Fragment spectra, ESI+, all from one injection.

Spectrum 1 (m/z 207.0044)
67.055 | 26; 93.070 | 23; 95.086 | 42; 99.044 | 21; 105.070 | 24; 109.065 | 27; 115.964 | 32; 119.085 | 33; 121.101 | 29; 133.102 | 36; 142.987 | 23; 147.117 | 23; 149.096 | 170; 161.097 | 20; 166.986 | 999 <C7H5NS2+•>; 176.129 | 27; 189.128 | 31; 201.933 | 20; 207.005 | 478 <C9H7N2S2+ (precursor)>
ID: [M+H]+ of C9H6N2S2; best candidate, uncertain: 2-(1,3-benzothiazol-2-ylsulfanyl)acetonitrile, N#CCSc1nc2ccccc2s1. RT 513 s.
Structure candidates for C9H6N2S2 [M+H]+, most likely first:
- 2-(1,3-benzothiazol-2-ylsulfanyl)acetonitrile, N#CCSc1nc2ccccc2s1, p=70%
- none of these, p=30%

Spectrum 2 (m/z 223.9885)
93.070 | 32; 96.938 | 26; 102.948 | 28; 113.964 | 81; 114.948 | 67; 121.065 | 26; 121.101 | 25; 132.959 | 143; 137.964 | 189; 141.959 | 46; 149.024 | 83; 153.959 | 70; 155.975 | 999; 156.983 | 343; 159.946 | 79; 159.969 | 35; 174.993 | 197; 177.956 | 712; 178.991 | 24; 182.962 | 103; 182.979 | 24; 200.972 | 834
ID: Likely inorganic or metal-containing ion. RT 512 s.

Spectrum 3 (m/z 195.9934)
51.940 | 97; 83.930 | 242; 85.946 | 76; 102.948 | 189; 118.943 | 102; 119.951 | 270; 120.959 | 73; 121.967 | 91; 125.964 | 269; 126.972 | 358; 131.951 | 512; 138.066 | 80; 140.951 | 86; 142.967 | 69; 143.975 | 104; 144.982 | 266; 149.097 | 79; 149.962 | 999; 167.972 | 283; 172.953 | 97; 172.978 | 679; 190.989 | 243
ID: Likely inorganic or metal-containing ion. RT 512 s.

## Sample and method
Organism: Homo sapiens
Acquired on: Q Exactive
Method: C18 positive ESI, Q Exactive
Material: arm skin
Extract: ethanol-water (9:1)
Clinical group: healthy
Data set: Amerindians UrbanizationGradient
